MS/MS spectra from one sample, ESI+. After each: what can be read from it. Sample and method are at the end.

{"spectrum": "F1", "selected_ion_mz": 491.2343, "mz": [491.234,120.082,229.104,376.171,201.108,263.143,217.137,116.072,104.053,219.149], "int": [999,421,251,242,191,158,156,122,105,95], "annotation": ["C24H35N4O5S+ precursor","C8H10N+","","","C9H17N2OS+","","","C5H10NO2+","C4H10NS+",""]}
Assignment: Ion C24H35N4O5S+, likely [M+H]+ of C24H34N4O5S; structure open. RT = 3.4 min.
Chance of each structure for C24H34N4O5S [M+H]+: CSCCC(N)C(=O)N1CCCC1C(=O)NC(Cc1ccccc1)C(=O)N1CCCC1C(=O)O (in silico): 16% | CSCCC(NC(=O)C1CCCN1)C(=O)NC(Cc1ccccc1)C(=O)N1CCCC1C(=O)O (in silico): 3% | not listed: 81%

{"spectrum": "F2", "selected_ion_mz": 491.2353, "mz": [491.234,120.083,376.173,229.102,201.109,219.153,217.138,104.054,86.097,263.141], "int": [999,726,379,305,210,189,186,153,146,142], "annotation": ["C24H35N4O5S+ precursor","C8H10N+","C19H26N3O3S+","","C9H17N2OS+","C10H23N2OS+","C10H21N2OS+","C4H10NS+","C5H12N+","C14H19N2O3+"]}
Assignment: Ion C24H35N4O5S+, likely [M+H]+ of C24H34N4O5S; structure open. RT = 3.4 min.
Chance of each structure for C24H34N4O5S [M+H]+: CSCCC(N)C(=O)N1CCCC1C(=O)NC(Cc1ccccc1)C(=O)N1CCCC1C(=O)O (in silico): 16% | CSCCC(NC(=O)C1CCCN1)C(=O)NC(Cc1ccccc1)C(=O)N1CCCC1C(=O)O (in silico): 3% | not listed: 81%

{"spectrum": "F3", "selected_ion_mz": 396.2514, "mz": [213.126,227.121,307.672,242.153,214.131,120.080,255.121,86.097,394.265,169.135], "int": [999,160,115,82,78,54,48,48,45,42], "annotation": ["","","","C11H20N3O3+","","C8H10N+","C13H19O5+","C5H12N+","","C9H17N2O+"]}
Assignment: Ion formula probably C20H34N3O5+. A better scan would help confirm this. RT = 3.4 min

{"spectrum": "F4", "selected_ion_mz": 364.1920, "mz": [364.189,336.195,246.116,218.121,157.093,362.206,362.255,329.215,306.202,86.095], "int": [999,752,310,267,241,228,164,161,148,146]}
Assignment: Ion formula probably C23H26NO3+. RT = 3.4 min

{"spectrum": "F5", "selected_ion_mz": 418.2360, "mz": [418.234,258.164,159.093,286.156,130.066,294.158,170.061,287.163,400.221,86.097], "int": [999,569,559,497,312,292,265,222,222,204], "annotation": ["C22H32N3O5+ precursor","C15H20N3O+","C10H11N2+","C16H20N3O2+","C9H8N+","","C11H8NO+","","C22H30N3O4+ (H2O lost)","C5H12N+"]}
Assignment: Ion formula probably C22H32N3O5+. RT = 3.4 min

{"spectrum": "F6", "selected_ion_mz": 398.1740, "mz": [227.121,213.126,398.172,255.114,283.111,228.123,214.128,116.072,209.110,130.068], "int": [999,722,472,406,314,118,83,81,71,67], "annotation": ["C14H15N2O+","C10H17N2O3+","C21H24N3O5+ precursor","C15H15N2O2+","C16H15N2O3+","","","C5H10NO2+","C14H13N2+",""]}
Assignment: Ion C21H24N3O5+, likely [M+H]+ of C21H23N3O5; structure open. RT = 3.5 min.
Chance of each structure for C21H23N3O5 [M+H]+: O=C(Cc1c[nH]c2ccccc12)C(=O)N1CCCC1C(=O)N1CCCC1C(=O)O (in silico): 21% | not listed: 79%

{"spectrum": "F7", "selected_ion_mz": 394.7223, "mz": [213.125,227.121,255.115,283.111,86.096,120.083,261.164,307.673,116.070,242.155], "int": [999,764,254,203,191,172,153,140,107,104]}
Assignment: Low-mass fragments fit 116.070 C5H10NO2+, 86.096 C5H12N+. Often a marker: 86.096 (leucine or isoleucine immonium); isomers are possible. RT = 3.5 min

{"spectrum": "F8", "selected_ion_mz": 364.1895, "mz": [336.195,364.189,239.143,337.202,183.077,291.197,309.212,292.205,221.131,110.062], "int": [999,807,318,239,178,177,175,170,156,155], "annotation": ["C17H26N3O4+ (CO lost)","C18H26N3O5+ precursor","C17H19O+","","C8H11N2O3+","","","C16H26N3O2+ (C2O3 lost)","","C6H8NO+"]}
Assignment: Ion formula probably C18H26N3O5+. A better scan would help confirm this. RT = 3.5 min

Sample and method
Species: Mus musculus
Acquired on: maXis
Treatment: high-fat diet
Extract: ethanol-water (9:1)
Method: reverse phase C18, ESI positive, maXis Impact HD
Health: NASH, HCC, CD8KO
Strain: C57Bl/6
Antibiotics: none
Genotype: Cd8a knockout
Material: feces
Time: 11 months
Project: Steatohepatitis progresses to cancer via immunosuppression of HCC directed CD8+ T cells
